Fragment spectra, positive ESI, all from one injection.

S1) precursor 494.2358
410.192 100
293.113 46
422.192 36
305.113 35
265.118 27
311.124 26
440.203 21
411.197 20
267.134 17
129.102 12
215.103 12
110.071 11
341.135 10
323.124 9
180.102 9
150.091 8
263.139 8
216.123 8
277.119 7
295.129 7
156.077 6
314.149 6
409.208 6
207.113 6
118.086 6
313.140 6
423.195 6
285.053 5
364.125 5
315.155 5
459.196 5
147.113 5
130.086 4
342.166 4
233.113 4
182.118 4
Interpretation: Peaks explained: 422.192 C20H28N3O7+, 410.192 C19H28N3O7+. Tentative composition C20H36N3O11+. Retention 82 s.
Chance of each structure for C20H35N3O11 [M+H]+: CC(C)C(NC(=O)C(CC(=O)O)NC(=O)C(NCC(=O)C(O)C(O)C(O)CO)C(C)C)C(=O)O (in silico), p=0.13; not listed, p=0.87

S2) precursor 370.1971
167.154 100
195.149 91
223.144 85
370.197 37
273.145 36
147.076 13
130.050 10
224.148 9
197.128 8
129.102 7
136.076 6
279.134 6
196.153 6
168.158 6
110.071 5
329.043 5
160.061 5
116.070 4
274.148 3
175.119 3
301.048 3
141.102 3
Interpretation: Fragment formulas: 195.149 C11H19N2O+, 167.154 C10H19N2+. Likely formula C17H27N3O6 ([M+H]+, ion C17H28N3O6+). Retention 84 s.

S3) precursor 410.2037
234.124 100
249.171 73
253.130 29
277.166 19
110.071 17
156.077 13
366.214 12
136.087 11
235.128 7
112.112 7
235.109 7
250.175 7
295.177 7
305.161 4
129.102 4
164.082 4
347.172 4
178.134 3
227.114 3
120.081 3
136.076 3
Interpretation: Losses from the precursor: CO2 to 366.214. By mass alone: 156.077 C6H10N3O2+, 136.087 C7H10N3+, 112.112 C7H14N+, 110.071 C5H8N3+. Possible markers: 110.071 (histidine immonium). Tentative formulas, best first: C18H28N5O6+ (96% of fragment height). Retention 73 s.

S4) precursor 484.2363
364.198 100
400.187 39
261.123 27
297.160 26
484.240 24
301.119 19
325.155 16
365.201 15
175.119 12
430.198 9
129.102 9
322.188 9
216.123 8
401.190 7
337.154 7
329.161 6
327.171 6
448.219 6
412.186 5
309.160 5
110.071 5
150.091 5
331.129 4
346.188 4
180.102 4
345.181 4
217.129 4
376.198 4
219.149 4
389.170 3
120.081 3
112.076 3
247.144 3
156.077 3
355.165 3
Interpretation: By mass alone: 110.071 C5H8N3+. Retention 80 s.

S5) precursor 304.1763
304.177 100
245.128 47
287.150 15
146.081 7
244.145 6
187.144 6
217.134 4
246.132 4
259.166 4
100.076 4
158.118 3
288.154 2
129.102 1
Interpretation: Losses from the precursor: NH3 to 287.150. Main product ions: 287.150 C15H19N4O2+, 245.128 C14H17N2O2+, 244.145 C14H18N3O+, 217.134 C13H17N2O+, 187.144 C9H19N2O2+, 100.076 C5H10NO+. Tentatively N=C(N)NCCCC1NC(=O)C(Cc2ccccc2)NC1=O or a related isomer (C15H21N5O2, [M+H]+). Likely class: Carboxylic acids and derivatives. Retention 73 s.
Chance of each structure for C15H21N5O2 [M+H]+: N=C(N)NCCCC1NC(=O)C(Cc2ccccc2)NC1=O, p=0.65; not listed, p=0.35

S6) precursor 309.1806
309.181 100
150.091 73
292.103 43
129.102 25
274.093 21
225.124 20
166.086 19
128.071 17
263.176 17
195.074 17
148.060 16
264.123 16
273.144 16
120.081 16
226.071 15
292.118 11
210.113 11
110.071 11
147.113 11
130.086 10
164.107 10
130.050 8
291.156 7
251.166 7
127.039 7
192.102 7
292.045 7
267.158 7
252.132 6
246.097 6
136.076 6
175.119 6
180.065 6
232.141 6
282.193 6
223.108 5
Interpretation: Losses from the precursor: C2H7N to 264.123, CH2O2 to 263.176. Likely formula C16H24N2O4 ([M+H]+, ion C16H25N2O4+). Retention 70 s.

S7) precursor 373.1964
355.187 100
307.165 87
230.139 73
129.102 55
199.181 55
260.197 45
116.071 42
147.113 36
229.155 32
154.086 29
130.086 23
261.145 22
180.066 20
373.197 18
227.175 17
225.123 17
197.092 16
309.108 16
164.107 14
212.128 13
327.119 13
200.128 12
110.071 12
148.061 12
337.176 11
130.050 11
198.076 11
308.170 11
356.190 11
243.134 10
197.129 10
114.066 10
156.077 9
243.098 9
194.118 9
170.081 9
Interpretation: Losses from the precursor: H2O to 355.187, 2 H2O to 337.176. Assigned ions: 355.187 C17H27N2O6+, 307.165 C16H23N2O4+, 230.139 C11H20NO4+. Likely formula C17H28N2O7 ([M+H]+, ion C17H29N2O7+). Likely class: Carboxylic acids and derivatives. Retention 82 s.

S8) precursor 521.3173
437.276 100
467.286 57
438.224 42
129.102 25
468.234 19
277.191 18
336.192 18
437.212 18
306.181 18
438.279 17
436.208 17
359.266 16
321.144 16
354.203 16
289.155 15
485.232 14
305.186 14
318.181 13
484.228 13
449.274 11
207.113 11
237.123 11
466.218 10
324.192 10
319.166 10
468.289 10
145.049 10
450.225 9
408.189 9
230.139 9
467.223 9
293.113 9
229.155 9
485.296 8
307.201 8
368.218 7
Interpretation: Losses from the precursor: 3 H2O to 467.286, C6H10O5 to 359.266. Retention 74 s.

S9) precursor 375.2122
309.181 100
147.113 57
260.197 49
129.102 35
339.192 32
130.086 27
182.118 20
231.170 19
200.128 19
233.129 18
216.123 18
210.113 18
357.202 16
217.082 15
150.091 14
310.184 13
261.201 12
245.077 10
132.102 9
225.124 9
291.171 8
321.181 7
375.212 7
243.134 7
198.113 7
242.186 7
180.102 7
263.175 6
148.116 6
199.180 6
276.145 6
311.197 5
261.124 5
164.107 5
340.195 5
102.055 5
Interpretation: Losses from the precursor: H2O to 357.202, 2 H2O to 339.192. Main product ions: 309.181 C16H25N2O4+, 147.113 C6H15N2O2+. Tentative composition C17H31N2O7+. Retention 77 s.

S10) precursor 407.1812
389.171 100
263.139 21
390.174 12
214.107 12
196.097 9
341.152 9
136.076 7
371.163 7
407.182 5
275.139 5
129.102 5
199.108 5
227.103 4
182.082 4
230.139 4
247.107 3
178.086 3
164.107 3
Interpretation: Losses from the precursor: H2O to 389.171. Likely formula C20H26N2O7 ([M+H]+, ion C20H27N2O7+). Retention 74 s.

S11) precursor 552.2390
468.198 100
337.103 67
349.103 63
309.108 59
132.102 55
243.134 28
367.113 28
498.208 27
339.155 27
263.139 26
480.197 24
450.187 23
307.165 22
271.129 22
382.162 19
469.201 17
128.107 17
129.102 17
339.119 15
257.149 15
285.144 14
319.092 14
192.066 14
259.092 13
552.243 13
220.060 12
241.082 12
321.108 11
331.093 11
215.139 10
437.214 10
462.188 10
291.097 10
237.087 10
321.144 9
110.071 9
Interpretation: Losses from the precursor: 3 H2O to 498.208. Tentative composition C22H38N3O13+. A better scan would help confirm this. Retention 77 s.

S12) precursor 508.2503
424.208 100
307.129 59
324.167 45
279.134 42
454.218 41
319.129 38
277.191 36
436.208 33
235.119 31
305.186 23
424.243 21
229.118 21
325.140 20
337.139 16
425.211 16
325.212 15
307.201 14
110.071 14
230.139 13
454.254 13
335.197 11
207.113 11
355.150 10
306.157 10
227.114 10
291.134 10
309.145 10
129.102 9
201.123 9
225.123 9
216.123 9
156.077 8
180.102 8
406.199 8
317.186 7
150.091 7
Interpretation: Losses from the precursor: 3 H2O to 454.218. Tentative composition C22H34N7O7+. This spectrum alone may not be enough to confirm it. Retention 84 s.

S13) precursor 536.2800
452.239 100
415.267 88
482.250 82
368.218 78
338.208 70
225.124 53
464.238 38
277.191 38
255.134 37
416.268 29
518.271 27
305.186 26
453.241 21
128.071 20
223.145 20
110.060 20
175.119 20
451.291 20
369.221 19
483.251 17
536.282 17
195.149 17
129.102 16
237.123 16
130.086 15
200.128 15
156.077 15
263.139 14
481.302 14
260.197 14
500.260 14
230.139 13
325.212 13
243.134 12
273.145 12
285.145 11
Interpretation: Losses from the precursor: 2 H2O to 500.260, 3 H2O to 482.250. By mass alone: 156.077 C6H10N3O2+, 130.086 C6H12NO2+, 128.071 C6H10NO2+, 110.060 C6H8NO+. Retention 76 s.

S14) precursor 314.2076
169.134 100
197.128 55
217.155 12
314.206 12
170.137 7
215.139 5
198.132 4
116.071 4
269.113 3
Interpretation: Main product ions: 217.155 C10H21N2O3+, 197.128 C10H17N2O2+, 169.134 C9H17N2O+. [M+H]+ of C15H27N3O4; probably Pro-Val-Val, CC(C)C(NC(=O)C(NC(=O)C1CCCN1)C(C)C)C(=O)O or a near isomer. Retention 73 s.
Chance of each structure for C15H27N3O4 [M+H]+: Pro-Val-Val, CC(C)C(NC(=O)C(NC(=O)C1CCCN1)C(C)C)C(=O)O, p=0.77; not listed, p=0.23

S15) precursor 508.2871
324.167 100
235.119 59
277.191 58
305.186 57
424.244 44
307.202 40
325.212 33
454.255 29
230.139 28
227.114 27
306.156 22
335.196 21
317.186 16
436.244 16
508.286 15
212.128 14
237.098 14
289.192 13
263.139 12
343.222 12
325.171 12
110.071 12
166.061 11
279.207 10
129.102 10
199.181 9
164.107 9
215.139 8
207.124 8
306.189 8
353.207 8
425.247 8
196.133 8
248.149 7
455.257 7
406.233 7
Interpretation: Losses from the precursor: 3 H2O to 454.255. Tentative composition C23H38N7O6+. A better scan would help confirm this. Retention 77 s.
Chance of each structure for C23H37N7O6 [M+H]+: CC(C)CC(NC(=O)C(C)N)C(=O)N1CCCC1C(=O)NC(Cc1c[nH]cn1)C(=O)NC(C)C(=O)O, p=0.17; not listed, p=0.83

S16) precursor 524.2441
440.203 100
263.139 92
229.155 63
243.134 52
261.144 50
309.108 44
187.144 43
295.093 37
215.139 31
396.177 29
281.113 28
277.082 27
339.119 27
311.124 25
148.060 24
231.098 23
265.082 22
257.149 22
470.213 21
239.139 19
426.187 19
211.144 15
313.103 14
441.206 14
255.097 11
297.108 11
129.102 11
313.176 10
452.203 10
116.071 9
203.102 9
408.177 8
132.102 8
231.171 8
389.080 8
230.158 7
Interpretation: Losses from the precursor: 3 H2O to 470.213. Likely formula C21H37N3O12 ([M+H]+, ion C21H38N3O12+). A better scan would help confirm this. Retention 76 s.

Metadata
Acquired on: Q Exactive
Run type: medium control
Method: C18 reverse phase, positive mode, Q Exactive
Extract: methanol-water (1:1)
Data set: Populus trees 153 microbial isolates
